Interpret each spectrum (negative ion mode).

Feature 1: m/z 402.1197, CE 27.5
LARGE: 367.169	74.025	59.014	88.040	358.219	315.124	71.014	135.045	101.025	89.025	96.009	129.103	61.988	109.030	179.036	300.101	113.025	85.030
Small ions: 129.103 C6H13N2O-, 113.025 C5H5O3-, 109.030 C6H5O2-, 101.025 C4H5O3-, 96.009 C4H2NO2-, 89.025 C3H5O3-, 88.040 C3H6NO2-, 85.030 C4H5O2-, 74.025 C2H4NO2-, 71.014 C3H3O2-, 59.014 C2H3O2-. Commonly read as 113.025 (hexuronic acid or hexose fragment), 89.025 (lactate), 74.025 (glycinate), though other structures fit. No confident formula. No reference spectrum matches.

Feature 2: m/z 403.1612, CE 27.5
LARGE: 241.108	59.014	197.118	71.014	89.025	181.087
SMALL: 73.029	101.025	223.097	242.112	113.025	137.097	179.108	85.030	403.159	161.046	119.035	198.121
[M-H]- of C18H28O10; a weak lead is CC(=CC=CCC(C)C(O)CC(=O)O)C(=O)OC1OC(CO)C(O)C(O)C1O or something close to it. Estimated probability 0.51.
Peak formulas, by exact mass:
m/z 403.159 C18H27O10- (precursor)
m/z 241.108 C12H17O5-
m/z 197.118 C11H17O3-
m/z 181.087 C10H13O3-
m/z 179.108 C11H15O2-
m/z 161.046 C6H9O5-
m/z 137.097 C9H13O-
m/z 113.025 C5H5O3-
m/z 101.025 C4H5O3-
m/z 89.025 C3H5O3-
m/z 85.030 C4H5O2-
m/z 73.029 C3H5O2-
m/z 71.014 C3H3O2-
m/z 59.014 C2H3O2-

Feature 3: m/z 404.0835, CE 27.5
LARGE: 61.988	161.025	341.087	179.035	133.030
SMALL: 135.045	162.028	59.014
Ion formula probably C15H18NO12-. Estimated probability 0.63.
Peak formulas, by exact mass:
m/z 179.035 C9H7O4-
m/z 161.025 C9H5O3-
m/z 135.045 C8H7O2-
m/z 133.030 C8H5O2-

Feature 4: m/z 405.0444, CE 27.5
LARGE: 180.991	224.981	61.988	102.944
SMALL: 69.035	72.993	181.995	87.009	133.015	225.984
Losses from the precursor: C6H12O6 to 224.981. Small ions: 72.993 C2HO3-, 69.035 C4H5O-. No confident formula. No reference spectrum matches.

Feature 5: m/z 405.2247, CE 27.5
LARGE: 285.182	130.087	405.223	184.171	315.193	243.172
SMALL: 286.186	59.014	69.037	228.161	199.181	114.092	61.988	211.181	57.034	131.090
C18H33N2O8-; most likely C18H34N2O8 as [M-H]-. No structure assigned. Estimated probability 0.78.
Peak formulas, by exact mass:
m/z 405.223 C18H33N2O8- (precursor)
m/z 315.193 C15H27N2O5- loss of C3H6O3
m/z 285.182 C14H25N2O4-
m/z 243.172 C12H23N2O3-
m/z 228.161 C12H22NO3-
m/z 199.181 C11H23N2O-
m/z 184.171 C11H22NO-
m/z 130.087 C6H12NO2-
m/z 114.092 C6H12NO-
m/z 59.014 C2H3O2-

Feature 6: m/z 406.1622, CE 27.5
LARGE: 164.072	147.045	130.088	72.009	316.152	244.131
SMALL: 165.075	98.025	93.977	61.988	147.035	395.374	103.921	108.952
Candidate ion formulas, none certain: C19H24N3O7- (score 0.81, explains 71%). The first would be C19H25N3O7 as [M-H]-. Under C19H24N3O7-: main product ions: 244.131 C10H18N3O4-, 164.072 C9H10NO2-, 147.045 C9H7O2-, 130.088 C6H12NO2-, 98.025 C4H4NO2-, 72.009 C2H2NO2-. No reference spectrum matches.

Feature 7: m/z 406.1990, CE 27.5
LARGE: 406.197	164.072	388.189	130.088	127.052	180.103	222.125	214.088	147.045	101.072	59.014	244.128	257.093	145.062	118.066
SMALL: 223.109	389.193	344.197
[M-H]- of C20H29N3O6; a weak lead is Glu-Ile-Phe, CCC(C)C(NC(=O)C(N)CCC(=O)O)C(=O)NC(Cc1ccccc1)C(=O)O or something close to it. Likely class: Polypeptides. Estimated probability 0.51.
Peak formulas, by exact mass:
m/z 406.197 C20H28N3O6- (precursor)
m/z 388.189 C20H26N3O5- loss of H2O
m/z 257.093 C14H13N2O3-
m/z 223.109 C11H15N2O3-
m/z 222.125 C11H16N3O2-
m/z 214.088 C13H12NO2-
m/z 180.103 C10H14NO2-
m/z 164.072 C9H10NO2-
m/z 147.045 C9H7O2-
m/z 145.062 C5H9N2O3-
m/z 130.088 C6H12NO2-
m/z 127.052 C5H7N2O2-
m/z 118.066 C8H8N-
m/z 101.072 C4H9N2O-
m/z 59.014 C2H3O2-

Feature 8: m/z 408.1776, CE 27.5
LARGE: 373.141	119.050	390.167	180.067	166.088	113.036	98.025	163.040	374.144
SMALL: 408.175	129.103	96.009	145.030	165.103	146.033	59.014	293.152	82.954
[M-H]- of C19H27N3O7; a weak lead is Asp-Ile-Tyr, CCC(C)C(NC(=O)C(N)CC(=O)O)C(=O)NC(Cc1ccc(O)cc1)C(=O)O or something close to it. Likely class: Polypeptides. Estimated probability 0.51.
Chance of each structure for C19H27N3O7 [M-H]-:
10% Asp-Ile-Tyr, CCC(C)C(NC(=O)C(N)CC(=O)O)C(=O)NC(Cc1ccc(O)cc1)C(=O)O
6% Asp-Leu-Tyr, CC(C)CC(NC(=O)C(N)CC(=O)O)C(=O)NC(Cc1ccc(O)cc1)C(=O)O
84% other
Peak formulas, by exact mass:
m/z 408.175 C19H26N3O7- (precursor)
m/z 390.167 C19H24N3O6- loss of H2O
m/z 373.141 C19H21N2O6- loss of H2O + NH3
m/z 293.152 C15H21N2O4-
m/z 180.067 C9H10NO3-
m/z 166.088 C9H12NO2-
m/z 165.103 C9H13N2O-
m/z 163.040 C9H7O3-
m/z 145.030 C9H5O2-
m/z 129.103 C6H13N2O-
m/z 119.050 C8H7O-
m/z 113.036 C4H5N2O2-
m/z 98.025 C4H4NO2-
m/z 96.009 C4H2NO2-
m/z 59.014 C2H3O2-

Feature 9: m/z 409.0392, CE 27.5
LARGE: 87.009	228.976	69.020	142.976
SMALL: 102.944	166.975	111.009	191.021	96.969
Losses from the precursor: C6H12O6 to 228.976. Small ions: 111.009 C5H3O3-, 87.009 C3H3O3-. No confident formula. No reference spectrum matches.

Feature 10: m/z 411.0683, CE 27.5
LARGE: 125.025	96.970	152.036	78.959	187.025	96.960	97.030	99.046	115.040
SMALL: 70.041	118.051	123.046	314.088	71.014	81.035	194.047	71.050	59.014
Small ions: 125.025 C6H5O3-, 123.046 C7H7O2-, 118.051 C4H8NO3-, 115.040 C5H7O3-, 99.046 C5H7O2-, 97.030 C5H5O2-, 71.014 C3H3O2-. No confident formula. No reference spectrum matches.

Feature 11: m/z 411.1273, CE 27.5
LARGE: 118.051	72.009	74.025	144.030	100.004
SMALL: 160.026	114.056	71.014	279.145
Likely N6-Threonylcarbamoyladenosine, CC(O)C(NC(=O)Nc1ncnc2c1ncn2C1OC(CO)C(O)C1O)C(=O)O (C15H20N6O8, [M-H]-). Estimated probability 0.85.
Chance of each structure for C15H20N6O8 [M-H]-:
85% N6-Threonylcarbamoyladenosine, CC(O)C(NC(=O)Nc1ncnc2c1ncn2C1OC(CO)C(O)C1O)C(=O)O
15% other
Peak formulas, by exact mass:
m/z 144.030 C5H6NO4- from *C(=O)NC(C(=O)O)C(C)O
m/z 118.051 C4H8NO3- from *NC(C(=O)O)C(C)O
m/z 114.056 C5H8NO2-
m/z 100.004 C3H2NO3-
m/z 74.025 C2H4NO2- glycinate
m/z 72.009 C2H2NO2-
m/z 71.014 C3H3O2-

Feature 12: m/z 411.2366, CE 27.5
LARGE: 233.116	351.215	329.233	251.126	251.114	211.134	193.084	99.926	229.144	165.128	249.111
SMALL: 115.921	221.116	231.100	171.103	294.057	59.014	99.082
Losses from the precursor: C2H4O2 to 351.215. Small ions: 171.103 C9H15O3-, 59.014 C2H3O2-. No confident formula. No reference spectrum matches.

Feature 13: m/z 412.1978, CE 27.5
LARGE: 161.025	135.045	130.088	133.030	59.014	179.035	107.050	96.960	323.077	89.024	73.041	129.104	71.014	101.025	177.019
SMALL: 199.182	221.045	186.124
Small ions: 130.088 C6H12NO2-, 129.104 C6H13N2O-, 107.050 C7H7O-, 101.025 C4H5O3-, 89.024 C3H5O3-, 73.041 C2H5N2O-, 71.014 C3H3O2-, 59.014 C2H3O2-. No confident formula. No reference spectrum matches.

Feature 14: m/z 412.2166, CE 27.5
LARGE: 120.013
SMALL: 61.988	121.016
Ion formula probably C21H34NO5S-. Estimated probability 0.54.
Peak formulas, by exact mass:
m/z 120.013 C3H6NO2S-

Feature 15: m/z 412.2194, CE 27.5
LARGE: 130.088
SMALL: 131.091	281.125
Small ions: 130.088 C6H12NO2-. Candidate ion formulas, none certain: C17H34NO10- (score 0.89, explains 90%). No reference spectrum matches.
